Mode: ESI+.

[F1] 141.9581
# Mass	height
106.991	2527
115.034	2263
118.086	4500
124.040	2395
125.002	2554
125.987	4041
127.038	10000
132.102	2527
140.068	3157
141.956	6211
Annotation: No formula scored well. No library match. Elutes at 2.6 min.

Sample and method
Source given for the study: food metagenome
Acquired on: maXis
Material: food and beverage
Extract: ethanol
Method: C18 RP-UHPLC, Bruker maXis Impact Q-TOF, positive mode LC-MS/MS
Study: Global Foodomics dataset 3500
